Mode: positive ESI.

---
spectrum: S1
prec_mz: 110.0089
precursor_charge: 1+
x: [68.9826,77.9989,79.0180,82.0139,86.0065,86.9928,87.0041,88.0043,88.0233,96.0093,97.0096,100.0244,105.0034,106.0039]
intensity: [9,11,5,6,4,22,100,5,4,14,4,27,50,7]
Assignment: Reads as magnesium adduct ion (MgC3H4NO2+). Elutes at 2.4 min.

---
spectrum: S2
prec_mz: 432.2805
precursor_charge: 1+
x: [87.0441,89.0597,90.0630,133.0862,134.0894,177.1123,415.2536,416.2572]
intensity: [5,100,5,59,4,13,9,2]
ion: ["C4H7O2+","C4H9O2+ from *CCOCCO",null,"C6H13O3+ from *CCOCCOCCO",null,"C8H17O4+ from *CCOCCOCCOCCO","C18H39O10+ (NH3 lost)",null]
Assignment: [M+NH4]+ of C18H38O10, probably Nonaethylene glycol, OCCOCCOCCOCCOCCOCCOCCOCCOCCO. Elutes at 2.5 min.
Possible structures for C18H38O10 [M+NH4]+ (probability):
  Nonaethylene glycol, OCCOCCOCCOCCOCCOCCOCCOCCOCCO, p=88%
  none of these, p=12%

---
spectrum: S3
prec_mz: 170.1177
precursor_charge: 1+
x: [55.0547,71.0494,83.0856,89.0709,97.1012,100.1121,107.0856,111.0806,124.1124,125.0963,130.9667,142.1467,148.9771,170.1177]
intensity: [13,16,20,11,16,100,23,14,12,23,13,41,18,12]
ion: ["C4H7+","C4H7O+ (C5H9NO lost)","C6H11+ (C3H5NO2 lost)",null,"C7H13+ (C2H3NO2 lost)","C6H14N+ (C3H2O2 lost)","C8H11+ (CH5NO2 lost)","C7H11O+ (C2H5NO lost)","C8H14N+ (CH2O2 lost)","C8H13O+ (CH3NO lost)",null,null,null,"C9H16NO2+ (precursor)"]
Assignment: C9H16NO2+; most likely C9H15NO2 as [M+H]+. No structure assigned. Elutes at 2.5 min.

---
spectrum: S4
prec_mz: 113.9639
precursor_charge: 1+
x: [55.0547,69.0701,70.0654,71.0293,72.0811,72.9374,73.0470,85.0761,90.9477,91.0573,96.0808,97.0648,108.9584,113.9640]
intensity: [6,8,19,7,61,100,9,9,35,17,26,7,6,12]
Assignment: Reads as iron adduct ion (FeC2H4NO+). A better scan would help confirm this. Elutes at 2.5 min.

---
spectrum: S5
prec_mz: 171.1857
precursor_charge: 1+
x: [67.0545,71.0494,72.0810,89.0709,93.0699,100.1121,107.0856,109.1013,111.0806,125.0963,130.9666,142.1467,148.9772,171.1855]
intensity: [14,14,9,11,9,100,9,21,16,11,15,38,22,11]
ion: ["C5H7+",null,"C4H10N+ (C6H13N lost)",null,"C7H9+ (C3H14N2 lost)","C6H14N+ (C4H9N lost)",null,null,null,null,null,null,null,"C10H23N2+ (precursor)"]
Assignment: C10H23N2+; most likely C10H22N2 as [M+H]+. No structure assigned. Elutes at 2.5 min.

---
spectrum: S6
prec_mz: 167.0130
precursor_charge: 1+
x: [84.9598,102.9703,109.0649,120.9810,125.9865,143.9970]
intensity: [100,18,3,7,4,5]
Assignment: Likely inorganic or metal-containing ion. Elutes at 2.5 min.

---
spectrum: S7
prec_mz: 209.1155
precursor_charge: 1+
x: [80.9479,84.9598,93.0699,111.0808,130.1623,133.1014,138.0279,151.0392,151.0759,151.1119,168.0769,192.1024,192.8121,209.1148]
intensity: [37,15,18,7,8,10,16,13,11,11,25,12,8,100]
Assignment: Best ion formula, uncertain: C10H18NaO3+. This spectrum alone may not be enough to confirm it. Elutes at 2.6 min.

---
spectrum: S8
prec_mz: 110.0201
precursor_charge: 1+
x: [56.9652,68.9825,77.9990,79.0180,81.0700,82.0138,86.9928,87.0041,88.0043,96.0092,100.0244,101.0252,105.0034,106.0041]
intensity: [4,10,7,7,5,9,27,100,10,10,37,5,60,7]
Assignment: Reads as magnesium adduct ion (MgC2H4N3O+). Elutes at 2.6 min.

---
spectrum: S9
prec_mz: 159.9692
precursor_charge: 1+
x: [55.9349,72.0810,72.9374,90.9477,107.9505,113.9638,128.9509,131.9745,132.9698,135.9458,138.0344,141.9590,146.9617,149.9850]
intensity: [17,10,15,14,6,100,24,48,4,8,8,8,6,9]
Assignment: Likely inorganic or metal-containing ion. Elutes at 2.6 min.

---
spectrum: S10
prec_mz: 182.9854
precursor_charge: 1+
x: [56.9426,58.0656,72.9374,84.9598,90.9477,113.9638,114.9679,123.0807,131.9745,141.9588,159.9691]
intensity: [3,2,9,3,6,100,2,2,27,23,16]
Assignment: Likely inorganic or metal-containing ion. Elutes at 2.7 min.

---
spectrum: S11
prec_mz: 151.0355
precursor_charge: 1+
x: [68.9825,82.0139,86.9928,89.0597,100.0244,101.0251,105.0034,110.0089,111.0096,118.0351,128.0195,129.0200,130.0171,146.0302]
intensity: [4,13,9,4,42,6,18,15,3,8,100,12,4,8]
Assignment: Reads as magnesium adduct ion (MgC5H7N2O2+). Elutes at 2.8 min.

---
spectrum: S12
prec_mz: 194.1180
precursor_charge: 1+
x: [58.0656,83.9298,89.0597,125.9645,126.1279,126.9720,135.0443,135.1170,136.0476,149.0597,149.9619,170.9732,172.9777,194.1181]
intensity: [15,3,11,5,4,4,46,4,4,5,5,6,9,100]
ion: ["C3H8N+",null,null,null,null,null,"C8H7O2+ (C3H9N lost)","C10H15+ (CHNO2 lost)",null,"C9H9O2+ (C2H7N lost)",null,null,null,"C11H16NO2+ (precursor)"]
Assignment: Best ion formula, uncertain: C11H16NO2+. Elutes at 2.8 min.
Possible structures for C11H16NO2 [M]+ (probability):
  (3-carboxyphenyl)methyl-trimethylazanium, C[N+](C)(C)Cc1cccc(C(=O)O)c1, p=47%
  (4-carboxyphenyl)methyl-trimethylazanium, C[N+](C)(C)Cc1ccc(C(=O)O)cc1, p=5%
  none of these, p=48%

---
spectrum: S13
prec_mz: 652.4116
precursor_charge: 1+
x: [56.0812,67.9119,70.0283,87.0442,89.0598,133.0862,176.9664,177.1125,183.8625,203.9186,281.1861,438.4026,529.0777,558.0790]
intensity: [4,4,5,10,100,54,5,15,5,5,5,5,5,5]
ion: [null,null,null,"C4H7O2+","C4H9O2+ from *CCOCCO","C6H13O3+ from *CCOCCOCCO","C4HO8+","C8H17O4+ from *CCOCCOCCOCCO",null,null,null,null,null,null]
Assignment: [M+NH4]+ of C28H58O15, probably HO-PEG14-OH, OCCOCCOCCOCCOCCOCCOCCOCCOCCOCCOCCOCCOCCOCCO. Likely class: Organooxygen compounds. Elutes at 2.8 min.
Possible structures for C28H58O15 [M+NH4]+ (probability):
  HO-PEG14-OH, OCCOCCOCCOCCOCCOCCOCCOCCOCCOCCOCCOCCOCCOCCO, p=83%
  none of these, p=17%

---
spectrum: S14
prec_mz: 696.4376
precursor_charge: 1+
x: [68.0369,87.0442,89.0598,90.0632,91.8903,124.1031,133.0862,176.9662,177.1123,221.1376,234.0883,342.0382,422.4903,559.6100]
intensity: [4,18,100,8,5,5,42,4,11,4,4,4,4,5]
ion: [null,"C4H7O2+","C4H9O2+ from *CCOCCO",null,null,null,"C6H13O3+ from *CCOCCOCCO",null,"C8H17O4+ from *CCOCCOCCOCCO",null,null,null,null,null]
Assignment: [M+NH4]+ of C30H62O16, probably HO-PEG15-OH, OCCOCCOCCOCCOCCOCCOCCOCCOCCOCCOCCOCCOCCOCCOCCO. Likely class: Organooxygen compounds. Elutes at 2.9 min.
Possible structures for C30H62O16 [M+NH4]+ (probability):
  HO-PEG15-OH, OCCOCCOCCOCCOCCOCCOCCOCCOCCOCCOCCOCCOCCOCCOCCO, p=87%
  none of these, p=13%

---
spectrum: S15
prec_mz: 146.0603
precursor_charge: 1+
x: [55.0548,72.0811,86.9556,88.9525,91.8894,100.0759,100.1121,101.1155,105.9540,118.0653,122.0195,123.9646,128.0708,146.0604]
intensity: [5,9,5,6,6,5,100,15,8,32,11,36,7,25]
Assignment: The ion is C9H8NO+. A better scan would help confirm this. Much of the strong signal is not assigned to this ion. Elutes at 2.9 min.

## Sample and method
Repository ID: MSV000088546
